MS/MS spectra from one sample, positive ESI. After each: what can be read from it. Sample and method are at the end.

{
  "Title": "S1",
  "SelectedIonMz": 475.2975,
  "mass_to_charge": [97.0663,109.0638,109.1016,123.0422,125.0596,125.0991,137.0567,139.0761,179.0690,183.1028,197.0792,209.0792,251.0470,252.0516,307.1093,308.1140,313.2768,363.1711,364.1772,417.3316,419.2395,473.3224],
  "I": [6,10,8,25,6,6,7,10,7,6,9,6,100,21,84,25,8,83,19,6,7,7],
  "ann": ["","C7H9O+","C8H13+","","","","","","","","","","C12H12O4P+","","C16H20O4P+ (C12H24 lost)","","","C20H28O4P+ (C8H16 lost)","","","",""]
}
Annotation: Ion C28H44O4P+, likely [M+H]+ of C28H43O4P; structure open. Class: Organic phosphoric acids and derivatives. A better scan would help confirm this. tR 504 s.
Chance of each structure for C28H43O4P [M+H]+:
bis(2,4-ditert-butylphenyl) hydrogen phosphate, CC(C)(C)c1ccc(OP(=O)(O)Oc2ccc(C(C)(C)C)cc2C(C)(C)C)c(C(C)(C)C)c1 (0.30)
bis(2,6-ditert-butylphenyl) hydrogen phosphate, CC(C)(C)c1cccc(C(C)(C)C)c1OP(=O)(O)Oc1c(C(C)(C)C)cccc1C(C)(C)C (0.06)
CC(C)(C)CC(C)(C)c1ccc(OP(=O)(O)Oc2ccc(C(C)(C)CC(C)(C)C)cc2)cc1 (0.03)
bis(3,5-ditert-butylphenyl) hydrogen phosphate, CC(C)(C)c1cc(OP(=O)(O)Oc2cc(C(C)(C)C)cc(C(C)(C)C)c2)cc(C(C)(C)C)c1 (0.03)
none of these (0.58)

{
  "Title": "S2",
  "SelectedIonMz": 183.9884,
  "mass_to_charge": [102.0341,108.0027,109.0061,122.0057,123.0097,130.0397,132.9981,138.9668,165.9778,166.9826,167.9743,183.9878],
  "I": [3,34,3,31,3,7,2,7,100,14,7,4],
  "ann": ["","C6H4S+•","","C6H4NS+ (CH2OS lost)","","","","","C7H4NS2+ (H2O lost)","","","C7H6NOS2+ (precursor)"]
}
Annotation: [M+H]+ of C7H5NOS2; best candidate, uncertain: 2-hydroxysulfanyl-1,3-benzothiazole, OSc1nc2ccccc2s1. tR 266 s.
Chance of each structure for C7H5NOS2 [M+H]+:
2-hydroxysulfanyl-1,3-benzothiazole, OSc1nc2ccccc2s1 (0.60)
none of these (0.40)

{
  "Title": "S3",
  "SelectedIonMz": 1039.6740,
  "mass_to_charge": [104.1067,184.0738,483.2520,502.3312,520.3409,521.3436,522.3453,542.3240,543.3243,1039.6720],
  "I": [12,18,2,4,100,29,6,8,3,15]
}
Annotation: Best ion formula, uncertain: C52H101N2O14P2+. Some main peaks are unassigned, so the spectrum may be mixed. tR 410 s.

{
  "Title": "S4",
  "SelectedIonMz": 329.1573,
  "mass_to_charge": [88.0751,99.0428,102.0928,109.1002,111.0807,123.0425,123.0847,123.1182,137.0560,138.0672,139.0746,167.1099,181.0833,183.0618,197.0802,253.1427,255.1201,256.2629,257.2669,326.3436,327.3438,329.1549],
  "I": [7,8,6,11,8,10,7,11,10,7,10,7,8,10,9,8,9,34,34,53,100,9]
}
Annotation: Best ion formula, uncertain: C14H26NaO7+. Another ion of the same compound would help confirm this. Some main peaks are unassigned, so the spectrum may be mixed. tR 566 s.

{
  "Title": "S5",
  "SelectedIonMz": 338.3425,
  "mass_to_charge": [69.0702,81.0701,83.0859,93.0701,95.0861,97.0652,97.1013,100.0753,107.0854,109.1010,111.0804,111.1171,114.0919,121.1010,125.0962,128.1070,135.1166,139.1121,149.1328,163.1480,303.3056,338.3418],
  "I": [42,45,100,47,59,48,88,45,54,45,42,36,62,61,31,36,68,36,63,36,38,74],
  "ann": ["C5H9+","C6H9+","C6H11+","C7H9+","C7H11+","C6H9O+","C7H13+","C5H10NO+","C8H11+","C8H13+","C7H11O+","C8H15+","C6H12NO+","C9H13+","C8H13O+","C7H14NO+","C10H15+","C9H15O+ (C13H29N lost)","C11H17+ (C11H27NO lost)","C12H19+ (C10H25NO lost)","C22H39+ (H2O + NH3 lost)","C22H44NO+ (precursor)"]
}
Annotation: Ion C22H44NO+, likely [M+H]+ of C22H43NO; structure open. Class: Fatty Acyls. tR 580 s.

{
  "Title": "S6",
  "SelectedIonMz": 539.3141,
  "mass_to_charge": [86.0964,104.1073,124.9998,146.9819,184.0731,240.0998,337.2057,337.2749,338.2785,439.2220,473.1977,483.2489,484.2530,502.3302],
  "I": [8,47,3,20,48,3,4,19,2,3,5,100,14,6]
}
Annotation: Fragments with one fitting formula: 104.1073 C5H14NO+, 86.0964 C5H12N+. tR 409 s.

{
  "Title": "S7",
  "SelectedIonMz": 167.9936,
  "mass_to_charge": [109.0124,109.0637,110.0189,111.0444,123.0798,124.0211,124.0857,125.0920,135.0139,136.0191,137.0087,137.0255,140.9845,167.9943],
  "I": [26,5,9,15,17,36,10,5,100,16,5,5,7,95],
  "ann": ["","","","","","C6H6NS+ (CS lost)","","","C7H5NS+•","","","","","C7H6NS2+ (precursor)"]
}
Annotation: Ion C7H6NS2+, likely [M+H]+ of C7H5NS2; structure open. The call may need more than this one scan. tR 563 s.
Chance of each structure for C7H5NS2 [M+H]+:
2-Mercaptobenzothiazole, Sc1nc2ccccc2s1 (0.35)
none of these (0.65)

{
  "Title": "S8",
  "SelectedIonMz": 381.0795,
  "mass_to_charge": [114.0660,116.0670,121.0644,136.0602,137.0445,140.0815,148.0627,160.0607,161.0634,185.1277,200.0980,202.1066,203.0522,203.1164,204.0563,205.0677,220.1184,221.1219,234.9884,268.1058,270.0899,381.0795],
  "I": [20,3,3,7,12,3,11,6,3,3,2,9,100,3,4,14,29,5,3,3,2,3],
  "ann": ["","","","","C4H9O5+","","","","","","","","C6H12NaO6+ (C9H6O4 lost)","","","","","","","","","C15H18NaO10+ (precursor)"]
}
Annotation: Best ion formula, uncertain: C15H18NaO10+. A better scan would help confirm this. tR 16 s.

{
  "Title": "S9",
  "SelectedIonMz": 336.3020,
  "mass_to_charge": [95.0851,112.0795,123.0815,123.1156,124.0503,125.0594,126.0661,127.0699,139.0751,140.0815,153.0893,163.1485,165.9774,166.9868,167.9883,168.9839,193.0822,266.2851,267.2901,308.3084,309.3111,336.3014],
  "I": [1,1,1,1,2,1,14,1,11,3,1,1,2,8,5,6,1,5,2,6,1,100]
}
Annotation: Best ion formula, uncertain: C20H38N3O+. A better scan would help confirm this. tR 470 s.

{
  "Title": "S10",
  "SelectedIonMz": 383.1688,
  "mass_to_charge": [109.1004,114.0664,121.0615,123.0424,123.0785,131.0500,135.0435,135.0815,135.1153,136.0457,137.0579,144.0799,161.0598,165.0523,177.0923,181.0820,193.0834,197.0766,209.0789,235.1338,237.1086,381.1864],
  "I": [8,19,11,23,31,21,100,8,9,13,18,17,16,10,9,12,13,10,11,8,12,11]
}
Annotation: Fragments with one fitting formula: 144.0799 C10H10N+, 109.1004 C8H13+. tR 482 s.

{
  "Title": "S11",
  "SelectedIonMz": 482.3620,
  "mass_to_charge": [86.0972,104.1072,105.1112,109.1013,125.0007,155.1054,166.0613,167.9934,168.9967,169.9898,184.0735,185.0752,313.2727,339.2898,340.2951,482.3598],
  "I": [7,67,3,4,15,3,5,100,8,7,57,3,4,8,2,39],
  "ann": ["C5H12N+","C5H14NO+","","","C2H6O4P+","","","","","","C5H15NO4P+","","C19H37O3+ (C5H16NO3P lost)","C21H39O3+ (C3H14NO3P lost)","","C24H53NO6P+ (precursor)"]
}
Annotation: Best ion formula, uncertain: C24H53NO6P+. A better scan would help confirm this. tR 432 s.

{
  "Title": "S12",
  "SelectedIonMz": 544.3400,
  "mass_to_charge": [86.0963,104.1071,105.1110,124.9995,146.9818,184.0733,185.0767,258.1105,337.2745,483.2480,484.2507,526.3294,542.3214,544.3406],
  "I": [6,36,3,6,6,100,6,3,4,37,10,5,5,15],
  "ann": ["C5H12N+","C5H14NO+","","C2H6O4P+","","C5H15NO4P+","","","C21H37O3+","","","C28H49NO6P+ (H2O lost)","","C28H51NO7P+ (precursor)"]
}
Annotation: Likely the lipid LPC 20:4 (C28H50NO7P, [M+H]+). tR 412 s.

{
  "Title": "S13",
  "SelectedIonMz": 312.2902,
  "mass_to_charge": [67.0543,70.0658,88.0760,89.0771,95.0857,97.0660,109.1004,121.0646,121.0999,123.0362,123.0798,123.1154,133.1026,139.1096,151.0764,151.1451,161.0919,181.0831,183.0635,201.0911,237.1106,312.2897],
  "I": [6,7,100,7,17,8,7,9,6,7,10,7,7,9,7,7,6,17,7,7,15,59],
  "ann": ["C5H7+","C4H8N+","C4H10NO+","","C7H11+","","C8H13+","C8H9O+ (C11H29NO lost)","","","C8H11O+ (C11H27NO lost)","","","","","","","","","","","C19H38NO2+ (precursor)"]
}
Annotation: Composition C19H38NO2+; not identified further. A better scan would help confirm this. tR 513 s.

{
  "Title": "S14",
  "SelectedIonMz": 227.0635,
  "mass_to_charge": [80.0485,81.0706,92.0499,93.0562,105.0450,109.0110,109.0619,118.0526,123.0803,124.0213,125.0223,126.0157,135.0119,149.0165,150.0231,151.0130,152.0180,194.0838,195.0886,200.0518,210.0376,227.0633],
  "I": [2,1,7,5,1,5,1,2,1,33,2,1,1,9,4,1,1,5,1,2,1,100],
  "ann": ["C5H6N+ (C8H5NS lost)","","C6H6N+ (C7H5NS lost)","","","C6H5S+ (C7H6N2 lost)","","","","C6H6NS+ (C7H5N lost)","","","","C7H5N2S+ (C6H6 lost)","","","","C13H10N2+•","","C12H10NS+ (HCN lost)","","C13H11N2S+ (precursor)"]
}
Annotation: [M+H]+ of C13H10N2S; best candidate, uncertain: N-phenyl-1,3-benzothiazol-2-amine, c1ccc(Nc2nc3ccccc3s2)cc1. Class: Benzothiazoles. tR 369 s.
Chance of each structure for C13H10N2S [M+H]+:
N-phenyl-1,3-benzothiazol-2-amine, c1ccc(Nc2nc3ccccc3s2)cc1 (0.55)
none of these (0.45)

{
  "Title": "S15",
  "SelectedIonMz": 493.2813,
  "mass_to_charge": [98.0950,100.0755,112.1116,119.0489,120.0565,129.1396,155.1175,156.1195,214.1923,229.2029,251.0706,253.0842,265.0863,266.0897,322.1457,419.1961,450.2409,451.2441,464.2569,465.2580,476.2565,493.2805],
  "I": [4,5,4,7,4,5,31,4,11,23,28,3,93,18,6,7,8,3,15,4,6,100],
  "ann": ["","C5H10NO+","C7H14N+","C8H7O+","C6H6N3+","C7H17N2+","C8H15N2O+","","","C11H25N4O+","C16H11O3+","","C17H13O3+","","","C25H27N2O4+ (C3H10N2 lost)","","","","","C28H34N3O4+ (NH3 lost)","C28H37N4O4+ (precursor)"]
}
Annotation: Tentatively O=C1C2c3cc(ccc3OC2c2ccc(O)cc2)C2CC(O)=NCCCN1CCCCNCCCN2 or a related isomer (C28H36N4O4, [M+H]+). Class: 2-arylbenzofuran flavonoids. tR 211 s.
Chance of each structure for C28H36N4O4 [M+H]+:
O=C1C2c3cc(ccc3OC2c2ccc(O)cc2)C2CC(O)=NCCCN1CCCCNCCCN2 (0.35)
O=C1CC2NCCCNCCCCN(CCCN1)C(=O)C=Cc1ccc(O)c(c1)Oc1ccc2cc1 (0.12)
O=C1CC2NCCCNCCCCN(CCCN1)C(=O)C1c3c(cccc32)OC1c1ccc(O)cc1 (0.11)
O=C1CC2NCCCCNCCCN(CCCN1)C(=O)C1c3cc2ccc3OC1c1ccc(O)cc1 (0.06)
none of these (0.36)

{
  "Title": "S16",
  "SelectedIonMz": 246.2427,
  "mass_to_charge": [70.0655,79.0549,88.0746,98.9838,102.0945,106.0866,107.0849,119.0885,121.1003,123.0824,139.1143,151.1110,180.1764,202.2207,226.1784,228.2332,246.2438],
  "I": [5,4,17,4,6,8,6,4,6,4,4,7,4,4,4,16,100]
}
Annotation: Composition C14H32NO2+; not identified further. tR 305 s.

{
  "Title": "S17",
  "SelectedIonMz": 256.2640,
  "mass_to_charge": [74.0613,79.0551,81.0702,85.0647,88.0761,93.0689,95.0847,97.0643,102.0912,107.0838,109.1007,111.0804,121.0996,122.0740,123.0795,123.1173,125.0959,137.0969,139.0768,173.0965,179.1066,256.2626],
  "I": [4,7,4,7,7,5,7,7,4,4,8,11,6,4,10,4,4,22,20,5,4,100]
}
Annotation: Composition C16H34NO+; not identified further. A better scan would help confirm this. tR 497 s.

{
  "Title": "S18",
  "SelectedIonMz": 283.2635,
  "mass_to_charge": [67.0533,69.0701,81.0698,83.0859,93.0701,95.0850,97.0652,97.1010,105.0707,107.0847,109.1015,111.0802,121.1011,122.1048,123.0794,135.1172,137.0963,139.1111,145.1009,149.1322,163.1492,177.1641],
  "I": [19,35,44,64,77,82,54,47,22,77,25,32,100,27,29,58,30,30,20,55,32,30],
  "ann": ["C5H7+","C5H9+","C6H9+","C6H11+","C7H9+ (C11H26O2 lost)","C7H11+ (C11H24O2 lost)","C6H9O+ (C12H26O lost)","C7H13+ (C11H22O2 lost)","C8H9+ (C10H26O2 lost)","C8H11+ (C10H24O2 lost)","C8H13+ (C10H22O2 lost)","C7H11O+ (C11H24O lost)","C9H13+ (C9H22O2 lost)","","C8H11O+ (C10H24O lost)","C10H15+ (C8H20O2 lost)","C9H13O+ (C9H22O lost)","C9H15O+ (C9H20O lost)","","C11H17+ (C7H18O2 lost)","",""]
}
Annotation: Ion C18H35O2+, likely [M+H]+ of C18H34O2; structure open. tR 536 s.

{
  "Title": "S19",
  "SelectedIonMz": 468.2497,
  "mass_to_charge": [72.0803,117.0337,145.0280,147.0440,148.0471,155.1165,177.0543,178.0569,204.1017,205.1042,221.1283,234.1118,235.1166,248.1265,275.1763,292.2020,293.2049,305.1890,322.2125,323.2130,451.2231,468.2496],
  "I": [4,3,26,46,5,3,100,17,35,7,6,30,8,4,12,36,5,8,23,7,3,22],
  "ann": ["","","C9H5O2+","C9H7O2+","","","C10H9O3+","","C12H14NO2+","","C12H17N2O2+","C13H16NO3+","","","C16H23N2O2+ (C10H11NO3 lost)","C16H26N3O2+ (C10H8O3 lost)","","C22H25O+ (C4H9N3O4 lost)","C17H28N3O3+ (C9H6O2 lost)","","","C26H34N3O5+ (precursor)"]
}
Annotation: Tentatively COc1cc(C=CC(=O)NCCCCN(CCCN)C(=O)C=Cc2ccc(O)cc2)ccc1O or a related isomer (C26H33N3O5, [M+H]+). Class: Cinnamic acids and derivatives. tR 233 s.
Chance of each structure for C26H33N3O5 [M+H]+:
COc1cc(C=CC(=O)NCCCCN(CCCN)C(=O)C=Cc2ccc(O)cc2)ccc1O (0.12)
COc1cc(C=CC(=O)NCCCCNCCCNC(=O)C=Cc2ccc(O)cc2)ccc1O (0.11)
COc1cc(C=CC(=O)N(CCCCN)CCCNC(=O)C=Cc2ccc(O)cc2)ccc1O (0.10)
COc1cc(C=CC(=O)NCCCNCCCCNC(=O)C=Cc2ccc(O)cc2)ccc1O (0.05)
none of these (0.62)

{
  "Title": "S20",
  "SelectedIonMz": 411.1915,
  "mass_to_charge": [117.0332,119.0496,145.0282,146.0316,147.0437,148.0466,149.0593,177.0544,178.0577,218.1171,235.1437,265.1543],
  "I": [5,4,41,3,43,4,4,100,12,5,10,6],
  "ann": ["C8H5O+","C8H7O+ (piece *C=Cc1ccc(O)cc1)","C9H5O2+","","C9H7O2+ coumaroyl acylium","","C9H9O2+","C10H9O3+ feruloyl acylium","","C13H16NO2+ (piece *CCCCNC(=O)C=Cc1ccc(O)cc1)","C13H19N2O2+ (piece *NCCCCNC(=O)C=Cc1ccc(O)cc1)","C14H21N2O3+ (C9H6O2 lost)"]
}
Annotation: Likely COc1cc(C=CC(=O)NCCCCNC(=O)C=Cc2ccc(O)cc2)ccc1O (C23H26N2O5, [M+H]+). Class: Cinnamic acids and derivatives. tR 271 s.
Chance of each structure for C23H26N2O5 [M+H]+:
COc1cc(C=CC(=O)NCCCCNC(=O)C=Cc2ccc(O)cc2)ccc1O (0.73)
Coumaroyl feruloylputrescine, COc1cc(C=CC(=O)N(CCCCN)C(=O)C=Cc2ccc(O)cc2)ccc1O (0.04)
none of these (0.23)

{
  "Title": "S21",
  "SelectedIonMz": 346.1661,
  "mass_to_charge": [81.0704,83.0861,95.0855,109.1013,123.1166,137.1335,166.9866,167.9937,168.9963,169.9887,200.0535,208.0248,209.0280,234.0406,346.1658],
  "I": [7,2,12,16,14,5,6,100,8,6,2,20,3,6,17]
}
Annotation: Best ion formula, uncertain: C19H24NO5+. The call may need more than this one scan. tR 578 s.

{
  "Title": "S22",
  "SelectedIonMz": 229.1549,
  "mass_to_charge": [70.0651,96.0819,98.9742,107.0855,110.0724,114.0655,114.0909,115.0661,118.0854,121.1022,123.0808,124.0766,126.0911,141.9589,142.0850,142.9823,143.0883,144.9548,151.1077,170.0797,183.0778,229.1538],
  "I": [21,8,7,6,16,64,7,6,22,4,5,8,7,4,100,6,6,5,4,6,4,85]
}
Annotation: Composition C11H21N2O3+; not identified further. A better scan would help confirm this. tR 18 s.

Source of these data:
Source given for the study: food metagenome
Mass spectrometer: maXis
Study design: Untargeted metabolomics of food samples from an Amazonian community along an urbanization gradient, compared with foods from a New York setting. Foods were extracted in ethanol and profiled by LC-MS/MS; no intervention design.
Preparation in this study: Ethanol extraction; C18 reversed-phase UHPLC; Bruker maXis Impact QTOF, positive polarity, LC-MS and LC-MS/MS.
Sample metadata: setting: Amazon food; material: food; extract: ethanol; food: Baked arepas filled with canned jam (diablito) and mayonesse; method: C18 RP-UHPLC, maXis Impact, positive mode
Project: UrbanizationGradient Foods
Repository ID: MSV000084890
